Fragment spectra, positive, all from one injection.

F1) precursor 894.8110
603.5311 31, 591.5364 46, 589.5179 57, 577.5176 100 C37H69O4+, 575.4950 94,
574.4905 89, 202.1680 32, 201.1639 34 C15H21+, 135.1171 40 C10H15+, 133.1016 35 C10H13+,
131.0858 39 C10H11+, 121.1008 57 C9H13+, 119.0854 51 C9H11+, 117.0699 33 C9H9+, 109.1009 67 C8H13+,
107.0857 35 C8H11+, 105.0700 40 C8H9+, 95.0852 95 C7H11+
What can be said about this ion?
Ion formula probably C55H108NO7+. The spectrum may be mixed. RT 1212 s. Collision energy 30.

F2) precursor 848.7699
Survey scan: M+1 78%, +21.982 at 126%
735.2639 12, 589.5216 30, 563.5012 16 C36H67O4+, 494.0344 13, 193.9302 11,
135.1172 19 C10H15+, 102.1276 100, 95.0856 20 C7H11+
Identity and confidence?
Ion formula probably C53H102NO6+. Likely class: Glycerolipids. RT 1213 s. Collision energy 30.

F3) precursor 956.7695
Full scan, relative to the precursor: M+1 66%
637.5256 44 C38H71NO6+•, 560.5790 32, 310.3124 100, 307.2990 34 C21H39O+, 121.1024 34,
119.0856 50 C9H11+, 109.1013 45 C8H13+
Which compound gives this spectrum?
Ion formula C62H102NO6+; adduct and structure open. Likely class: Glycerolipids. A better scan would help confirm this. RT 1211 s. Collision energy 30.

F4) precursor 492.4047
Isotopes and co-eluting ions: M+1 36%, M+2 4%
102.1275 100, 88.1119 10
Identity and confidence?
Ion formula probably C30H54NO4+. RT 1213 s. Collision energy 30.

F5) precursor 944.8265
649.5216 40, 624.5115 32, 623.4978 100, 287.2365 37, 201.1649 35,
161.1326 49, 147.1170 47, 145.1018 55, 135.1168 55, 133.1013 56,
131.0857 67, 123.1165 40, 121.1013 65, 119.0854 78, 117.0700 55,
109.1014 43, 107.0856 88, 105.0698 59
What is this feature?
By mass alone: 161.1326 C12H17+, 147.1170 C11H15+, 135.1168 C10H15+, 133.1013 C10H13+, 131.0857 C10H11+, 123.1165 C9H15+, 121.1013 C9H13+, 119.0854 C9H11+, 117.0700 C9H9+, 109.1014 C8H13+, 107.0856 C8H11+, 105.0698 C8H9+. Formula: undetermined. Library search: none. The spectrum may be mixed. RT 1210 s. Collision energy 30.

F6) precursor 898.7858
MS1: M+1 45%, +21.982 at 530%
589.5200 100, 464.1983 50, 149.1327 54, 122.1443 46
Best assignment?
C57H104NO6+; most likely C57H100O6 as [M+NH4]+. No structure assigned. RT 1213 s. Collision energy 30.

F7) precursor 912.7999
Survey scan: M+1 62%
627.5035 10, 617.5411 15, 577.5168 13 C37H69O4+, 576.5026 10, 575.5034 46 C37H67O4+,
233.2277 10, 109.1013 13 C8H13+, 102.1274 100, 97.1016 9 C7H13+
Annotation?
Ion formula probably C58H106NO6+. RT 1212 s. Collision energy 30.

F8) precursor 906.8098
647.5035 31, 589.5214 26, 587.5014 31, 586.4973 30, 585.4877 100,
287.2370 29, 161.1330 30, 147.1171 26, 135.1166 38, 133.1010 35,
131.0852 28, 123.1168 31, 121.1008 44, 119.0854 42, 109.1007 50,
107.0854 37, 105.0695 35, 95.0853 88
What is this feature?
By mass alone: 135.1166 C10H15+, 133.1010 C10H13+, 131.0852 C10H11+, 123.1168 C9H15+, 121.1008 C9H13+, 119.0854 C9H11+, 109.1007 C8H13+, 107.0854 C8H11+, 105.0695 C8H9+, 95.0853 C7H11+. Formula: undetermined. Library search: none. The spectrum may be mixed. RT 1211 s. Collision energy 30.

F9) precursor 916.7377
631.5343 31, 617.5130 100 C39H69O5+, 603.5372 86 C42H69NO+•, 601.5115 27, 597.4897 48 C42H63NO+•,
576.4988 25 C36H66NO4+, 339.2913 25 C24H37N+•, 313.2731 26 C19H37O3+, 279.2314 24 C18H31O2+, 135.1169 43 C10H15+,
133.1013 31 C10H13+, 131.0860 43 C10H11+, 123.1171 32 C9H15+, 121.1014 38 C9H13+, 119.0860 25 C9H11+,
109.1013 43 C8H13+, 107.0851 24 C8H11+, 97.1011 32 C7H13+
What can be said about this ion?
Ion formula probably C59H98NO6+. The spectrum may be mixed. RT 1211 s. Collision energy 30.

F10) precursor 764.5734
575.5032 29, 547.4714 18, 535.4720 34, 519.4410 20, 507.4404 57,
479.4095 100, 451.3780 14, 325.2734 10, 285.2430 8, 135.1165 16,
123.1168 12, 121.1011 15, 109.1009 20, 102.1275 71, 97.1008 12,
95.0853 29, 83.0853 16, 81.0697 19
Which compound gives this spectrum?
By mass alone: 135.1165 C10H15+, 123.1168 C9H15+, 121.1011 C9H13+, 109.1009 C8H13+, 102.1275 C6H16N+, 97.1008 C7H13+, 95.0853 C7H11+, 83.0853 C6H11+, 81.0697 C6H9+. Formula: undetermined. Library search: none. The spectrum may be mixed. RT 1211 s. Collision energy 30.

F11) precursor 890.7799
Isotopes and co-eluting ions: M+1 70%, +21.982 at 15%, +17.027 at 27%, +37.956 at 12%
617.5211 25, 605.5173 73, 603.5104 27, 591.5037 29, 589.5178 36 C38H69O4+,
587.5035 47 C38H67O4+, 577.5170 46 C37H69O4+, 575.5052 100, 279.2309 16 C18H31O2+, 149.1324 15 C11H17+,
135.1169 30 C10H15+, 121.1014 34 C9H13+, 109.1013 43 C8H13+, 107.0852 22 C8H11+, 102.1275 18,
97.1008 26 C7H13+, 95.0852 64 C7H11+, 93.0698 17 C7H9+
Which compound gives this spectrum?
Ion formula C55H104NO7+; adduct and structure open. Likely class: Glycerolipids. RT 1211 s. Collision energy 30.

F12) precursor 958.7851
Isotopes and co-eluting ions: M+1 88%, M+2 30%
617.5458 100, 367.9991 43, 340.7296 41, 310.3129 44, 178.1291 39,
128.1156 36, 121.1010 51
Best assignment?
Ion formula probably C62H104NO6+. RT 1211 s. Collision energy 30.

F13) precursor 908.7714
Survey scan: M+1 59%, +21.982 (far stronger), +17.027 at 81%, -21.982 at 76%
587.5033 50 C38H67O4+, 586.4971 100, 585.4997 47, 455.0093 44, 333.3758 38,
131.0855 57 C10H11+, 123.1175 46 C9H15+, 121.1018 59 C9H13+, 119.0859 46 C9H11+, 109.1016 100 C8H13+,
107.0850 62 C8H11+, 95.0853 87 C7H11+
What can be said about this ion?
Ion formula C58H102NO6+; adduct and structure open. Likely class: Glycerolipids. A better scan would help confirm this. RT 1212 s. Collision energy 30.

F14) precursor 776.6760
575.5011 10 C37H67O4+, 547.4685 7, 491.4181 8, 440.0204 6, 184.0742 7,
102.1275 14, 89.1154 17, 89.0595 10, 88.1120 100
What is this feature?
Ion formula probably C48H90NO6+. Likely class: Glycerolipids. The spectrum may be mixed. RT 1213 s. Collision energy 30.

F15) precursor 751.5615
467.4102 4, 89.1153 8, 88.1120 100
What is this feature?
By mass alone: 88.1120 C5H14N+. Candidate ion formulas, none certain: C46H75N2O6+ (score 0.17, explains 64%). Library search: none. The spectrum may be mixed. RT 1212 s. Collision energy 30.

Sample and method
Organism or sample type: Caenorhabditis elegans
MS platform: Thermo Orbitrap ID-X Tribrid
This injection: material: whole worms (day 1 adults); time: day 1 adult; medium: NGM plates with OP50, 51 mM NaCl; genotype: wild type; method: positive mode lipidomics, C18; sample source: C.Elegans tissue
Project: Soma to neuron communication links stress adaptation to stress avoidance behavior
